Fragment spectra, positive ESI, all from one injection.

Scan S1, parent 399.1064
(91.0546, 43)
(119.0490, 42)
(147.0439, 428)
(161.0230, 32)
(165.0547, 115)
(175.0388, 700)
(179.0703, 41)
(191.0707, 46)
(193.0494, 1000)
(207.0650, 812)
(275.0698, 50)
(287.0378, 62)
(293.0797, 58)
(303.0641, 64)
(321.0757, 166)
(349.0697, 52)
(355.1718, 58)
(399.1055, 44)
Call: Best ion formula, uncertain: C21H19O8+. Confidence 0.54. Retention time: 4.1 min.
Assigned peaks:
  91.0546: C7H7+
  119.0490: C8H7O+
  147.0439: C9H7O2+
  165.0547: C9H9O3+
  175.0388: C10H7O3+
  179.0703: C10H11O3+
  191.0707: C11H11O3+
  193.0494: C10H9O4+
  207.0650: C11H11O4+
  275.0698: C18H11O3+
  321.0757: C19H13O5+ (C2H6O3 lost)
  399.1055: C21H19O8+ precursor

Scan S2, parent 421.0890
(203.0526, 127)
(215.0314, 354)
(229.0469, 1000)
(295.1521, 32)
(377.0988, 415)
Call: Best ion formula, uncertain: C21H18NaO8+. This ion alone may not settle the call. Confidence 0.78. Retention time: 4.1 min.
Assigned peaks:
  215.0314: C10H8NaO4+
  229.0469: C11H10NaO4+

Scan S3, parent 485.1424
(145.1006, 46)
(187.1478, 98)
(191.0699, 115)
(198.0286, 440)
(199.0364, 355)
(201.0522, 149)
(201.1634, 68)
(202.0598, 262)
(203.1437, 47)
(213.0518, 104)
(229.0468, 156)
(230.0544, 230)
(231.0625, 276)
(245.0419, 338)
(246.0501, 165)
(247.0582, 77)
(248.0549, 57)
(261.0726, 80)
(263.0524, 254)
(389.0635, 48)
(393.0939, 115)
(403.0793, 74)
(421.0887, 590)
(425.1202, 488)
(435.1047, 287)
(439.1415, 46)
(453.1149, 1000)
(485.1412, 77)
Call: Ion C23H26NaO10+, likely [M+Na]+ of C23H26O10; structure open. A better scan would help confirm this. Confidence 0.86. Retention time: 4.1 min.
Assigned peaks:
  145.1006: C11H13+
  187.1478: C14H19+
  191.0699: C11H11O3+
  198.0286: C10H7NaO3+•
  199.0364: C10H8NaO3+
  201.0522: C10H10NaO3+
  201.1634: C15H21+
  202.0598: C10H11NaO3+•
  203.1437: C14H19O+
  213.0518: C11H10NaO3+
  229.0468: C11H10NaO4+
  230.0544: C11H11NaO4+•
  231.0625: C11H12NaO4+
  245.0419: C11H10NaO5+
  246.0501: C11H11NaO5+•
  247.0582: C11H12NaO5+
  263.0524: C11H12NaO6+
  425.1202: C21H22NaO8+ (C2H4O2 lost)
  485.1412: C23H26NaO10+ precursor

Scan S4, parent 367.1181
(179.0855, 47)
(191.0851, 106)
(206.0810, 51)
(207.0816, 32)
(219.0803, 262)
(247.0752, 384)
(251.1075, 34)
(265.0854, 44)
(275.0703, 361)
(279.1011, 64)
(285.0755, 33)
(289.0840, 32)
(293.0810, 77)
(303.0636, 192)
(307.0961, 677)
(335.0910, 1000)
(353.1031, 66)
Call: Composition C21H19O6+; not identified further. Retention time: 4.2 min.

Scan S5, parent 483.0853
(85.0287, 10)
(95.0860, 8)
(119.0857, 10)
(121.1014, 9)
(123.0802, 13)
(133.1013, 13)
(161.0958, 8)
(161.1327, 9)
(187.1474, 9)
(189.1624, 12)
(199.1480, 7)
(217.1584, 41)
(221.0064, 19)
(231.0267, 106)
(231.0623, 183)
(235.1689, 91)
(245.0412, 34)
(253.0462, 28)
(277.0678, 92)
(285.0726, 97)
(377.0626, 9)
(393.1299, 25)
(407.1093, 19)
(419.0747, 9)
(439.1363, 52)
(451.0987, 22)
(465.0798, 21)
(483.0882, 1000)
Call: Fragments with one fitting formula: 133.1013 C10H13+, 123.0802 C8H11O+, 121.1014 C9H13+, 119.0857 C9H11+, 85.0287 C4H5O2+. Retention time: 4.2 min.

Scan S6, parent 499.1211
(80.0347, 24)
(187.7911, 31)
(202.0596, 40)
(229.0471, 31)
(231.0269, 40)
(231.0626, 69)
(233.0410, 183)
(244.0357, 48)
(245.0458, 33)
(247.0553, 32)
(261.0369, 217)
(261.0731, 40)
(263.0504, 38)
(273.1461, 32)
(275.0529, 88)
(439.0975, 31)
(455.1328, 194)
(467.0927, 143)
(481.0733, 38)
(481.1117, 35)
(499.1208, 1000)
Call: Best ion formula, uncertain: C23H24NaO11+. Confidence 0.74. Retention time: 4.2 min.
Assigned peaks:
  202.0596: C10H11NaO3+•
  229.0471: C11H10NaO4+
  231.0269: C10H8NaO5+
  231.0626: C11H12NaO4+
  245.0458: C13H9O5+
  261.0369: C11H10NaO6+
  261.0731: C12H14NaO5+
  275.0529: C12H12NaO6+
  455.1328: C22H24NaO9+ (CO2 lost)
  481.1117: C23H22NaO10+ (H2O lost)
  499.1208: C23H24NaO11+ precursor

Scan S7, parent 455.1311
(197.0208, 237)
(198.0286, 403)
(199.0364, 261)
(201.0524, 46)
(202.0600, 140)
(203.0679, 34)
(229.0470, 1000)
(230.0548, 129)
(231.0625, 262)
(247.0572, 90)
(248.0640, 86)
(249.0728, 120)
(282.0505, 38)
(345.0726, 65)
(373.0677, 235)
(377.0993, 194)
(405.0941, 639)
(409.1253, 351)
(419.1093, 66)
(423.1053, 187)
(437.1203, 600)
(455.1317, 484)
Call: Best ion formula, uncertain: C22H24NaO9+. Confidence 0.66. Retention time: 4.2 min.
Assigned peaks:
  197.0208: C10H6NaO3+
  198.0286: C10H7NaO3+•
  199.0364: C10H8NaO3+
  201.0524: C10H10NaO3+
  202.0600: C10H11NaO3+•
  229.0470: C11H10NaO4+
  230.0548: C11H11NaO4+•
  231.0625: C11H12NaO4+
  247.0572: C11H12NaO5+
  377.0993: C20H18NaO6+ (C2H6O3 lost)
  409.1253: C21H22NaO7+ (CH2O2 lost)
  423.1053: C21H20NaO8+ (CH4O lost)
  437.1203: C22H22NaO8+ (H2O lost)
  455.1317: C22H24NaO9+ precursor

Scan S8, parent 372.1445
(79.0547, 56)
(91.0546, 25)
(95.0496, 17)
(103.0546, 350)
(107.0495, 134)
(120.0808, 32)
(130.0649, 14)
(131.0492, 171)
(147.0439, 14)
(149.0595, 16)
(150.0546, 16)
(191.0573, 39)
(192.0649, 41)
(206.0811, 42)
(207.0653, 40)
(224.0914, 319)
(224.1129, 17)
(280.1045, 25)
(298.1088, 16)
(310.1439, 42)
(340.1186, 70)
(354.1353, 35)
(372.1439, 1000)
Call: Best ion formula, uncertain: C20H22NO6+. Confidence 0.69. Retention time: 4.2 min.
Assigned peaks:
  79.0547: C6H7+
  91.0546: C7H7+
  95.0496: C6H7O+
  103.0546: C8H7+
  107.0495: C7H7O+
  120.0808: C8H10N+
  130.0649: C9H8N+
  131.0492: C9H7O+
  147.0439: C9H7O2+
  149.0595: C9H9O2+
  150.0546: C8H8NO2+
  191.0573: C10H9NO3+•
  206.0811: C11H12NO3+
  207.0653: C11H11O4+
  224.0914: C11H14NO4+
  298.1088: C17H16NO4+ (C3H6O2 lost)
  310.1439: C19H20NO3+ (CH2O3 lost)
  340.1186: C19H18NO5+ (CH4O lost)
  354.1353: C20H20NO5+ (H2O lost)
  372.1439: C20H22NO6+ precursor

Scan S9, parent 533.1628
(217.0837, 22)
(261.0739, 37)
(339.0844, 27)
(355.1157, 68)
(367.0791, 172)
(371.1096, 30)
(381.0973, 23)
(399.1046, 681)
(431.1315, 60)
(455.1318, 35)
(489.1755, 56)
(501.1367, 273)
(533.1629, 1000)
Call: Best ion formula, uncertain: C24H30NaO12+. Confidence 0.79. Retention time: 4.2 min.
Assigned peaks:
  261.0739: C12H14NaO5+
  339.0844: C17H16NaO6+
  355.1157: C18H20NaO6+
  367.0791: C18H16NaO7+
  399.1046: C19H20NaO8+
  431.1315: C20H24NaO9+
  455.1318: C22H24NaO9+ (C2H6O3 lost)
  489.1755: C23H30NaO10+ (CO2 lost)
  501.1367: C23H26NaO11+ (CH4O lost)
  533.1629: C24H30NaO12+ precursor

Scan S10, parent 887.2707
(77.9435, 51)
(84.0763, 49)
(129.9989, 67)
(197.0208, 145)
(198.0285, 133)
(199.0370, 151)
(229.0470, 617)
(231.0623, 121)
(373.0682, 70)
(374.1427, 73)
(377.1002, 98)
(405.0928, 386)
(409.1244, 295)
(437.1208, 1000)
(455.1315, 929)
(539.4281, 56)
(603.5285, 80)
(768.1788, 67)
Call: Best ion formula, uncertain: C44H48NaO18+. Confidence 0.70. Retention time: 4.3 min.
Assigned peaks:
  197.0208: C10H6NaO3+
  198.0285: C10H7NaO3+•
  199.0370: C10H8NaO3+
  229.0470: C11H10NaO4+
  231.0623: C11H12NaO4+
  373.0682: C20H14NaO6+
  377.1002: C20H18NaO6+
  409.1244: C30H17O2+
  437.1208: C22H22NaO8+
  455.1315: C22H24NaO9+

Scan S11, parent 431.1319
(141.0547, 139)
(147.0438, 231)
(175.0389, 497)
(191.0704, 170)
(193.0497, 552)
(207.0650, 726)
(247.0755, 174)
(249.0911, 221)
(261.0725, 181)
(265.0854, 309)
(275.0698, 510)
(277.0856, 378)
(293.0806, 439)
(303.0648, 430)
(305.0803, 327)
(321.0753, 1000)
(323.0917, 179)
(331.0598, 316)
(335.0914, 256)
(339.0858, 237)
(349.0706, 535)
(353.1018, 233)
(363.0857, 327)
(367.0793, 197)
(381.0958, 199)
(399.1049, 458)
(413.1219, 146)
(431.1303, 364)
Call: Ion C22H23O9+, likely [M+H]+ of C22H22O9; structure open. Confidence 0.74. Retention time: 4.3 min.
Assigned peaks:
  141.0547: C7H9O3+
  147.0438: C9H7O2+
  175.0389: C10H7O3+
  191.0704: C11H11O3+
  193.0497: C10H9O4+
  207.0650: C11H11O4+
  247.0755: C17H11O2+
  249.0911: C17H13O2+
  277.0856: C18H13O3+
  293.0806: C18H13O4+
  303.0648: C19H11O4+
  323.0917: C19H15O5+
  331.0598: C20H11O5+
  335.0914: C20H15O5+ (C2H8O4 lost)
  349.0706: C20H13O6+ (C2H10O3 lost)
  353.1018: C20H17O6+ (C2H6O3 lost)
  431.1303: C22H23O9+ precursor

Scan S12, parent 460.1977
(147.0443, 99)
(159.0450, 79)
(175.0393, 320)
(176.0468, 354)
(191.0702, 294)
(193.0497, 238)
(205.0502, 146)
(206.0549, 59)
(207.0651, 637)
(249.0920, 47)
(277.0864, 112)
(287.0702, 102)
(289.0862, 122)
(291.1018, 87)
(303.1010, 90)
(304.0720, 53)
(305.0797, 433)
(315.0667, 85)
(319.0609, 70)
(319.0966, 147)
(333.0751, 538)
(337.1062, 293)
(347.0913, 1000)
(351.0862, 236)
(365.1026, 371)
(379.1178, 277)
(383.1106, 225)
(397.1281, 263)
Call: Best ion formula, uncertain: C25H26N5O4+. Confidence 0.66. Retention time: 4.3 min.
Assigned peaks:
  147.0443: C9H7O2+
  159.0450: C10H7O2+
  175.0393: C10H7O3+
  191.0702: C11H11O3+
  193.0497: C10H9O4+
  205.0502: C11H9O4+
  207.0651: C11H11O4+
  249.0920: C17H13O2+
  277.0864: C18H13O3+
  287.0702: C19H11O3+
  289.0862: C19H13O3+
  291.1018: C19H15O3+
  304.0720: C17H10N3O3+
  305.0797: C17H11N3O3+•
  315.0667: C20H11O4+
  319.0966: C20H15O4+
  333.0751: C18H11N3O4+•
  337.1062: C18H15N3O4+•
  347.0913: C19H13N3O4+•

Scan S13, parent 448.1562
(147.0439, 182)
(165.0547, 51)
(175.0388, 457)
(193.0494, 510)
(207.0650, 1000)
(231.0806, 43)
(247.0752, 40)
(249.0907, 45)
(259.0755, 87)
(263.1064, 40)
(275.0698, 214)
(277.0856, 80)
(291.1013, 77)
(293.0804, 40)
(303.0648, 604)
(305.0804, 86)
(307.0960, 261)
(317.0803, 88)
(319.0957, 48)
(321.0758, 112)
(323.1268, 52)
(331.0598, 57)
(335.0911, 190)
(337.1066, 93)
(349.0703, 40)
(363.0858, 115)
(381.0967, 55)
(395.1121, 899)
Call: Likely metal adduct ion. Confidence 0.66. Retention time: 4.3 min.

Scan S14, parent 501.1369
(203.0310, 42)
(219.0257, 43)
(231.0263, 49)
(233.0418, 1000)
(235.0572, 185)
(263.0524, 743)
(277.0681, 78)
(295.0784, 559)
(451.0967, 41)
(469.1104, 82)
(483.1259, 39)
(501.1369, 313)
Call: Ion C23H26NaO11+, likely [M+Na]+ of C23H26O11; structure open. Confidence 0.86. Retention time: 4.3 min.
Assigned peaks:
  203.0310: C9H8NaO4+
  231.0263: C10H8NaO5+
  233.0418: C10H10NaO5+
  235.0572: C10H12NaO5+
  263.0524: C11H12NaO6+
  277.0681: C12H14NaO6+
  295.0784: C12H16NaO7+
  469.1104: C22H22NaO10+ (CH4O lost)
  501.1369: C23H26NaO11+ precursor

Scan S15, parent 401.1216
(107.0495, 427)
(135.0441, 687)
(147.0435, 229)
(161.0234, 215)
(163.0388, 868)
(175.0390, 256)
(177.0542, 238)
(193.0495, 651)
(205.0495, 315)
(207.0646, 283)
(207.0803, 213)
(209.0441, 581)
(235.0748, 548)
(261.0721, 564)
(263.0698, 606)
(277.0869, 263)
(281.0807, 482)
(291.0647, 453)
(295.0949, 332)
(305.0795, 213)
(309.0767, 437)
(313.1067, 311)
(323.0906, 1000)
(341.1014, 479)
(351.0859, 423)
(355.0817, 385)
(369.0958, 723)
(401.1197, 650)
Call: Likely calcium adduct ion: CaC15H25N2O8+. Confidence 0.72. Retention time: 4.3 min.

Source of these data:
Sample origin: Stachytarpheta cayennensis
MS platform: Q Exactive
Material: plant
Latitude and longitude as deposited: 21.64 N, 158.06 W
Method: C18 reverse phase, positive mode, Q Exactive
Extract: methanol-water (4:1)
Study: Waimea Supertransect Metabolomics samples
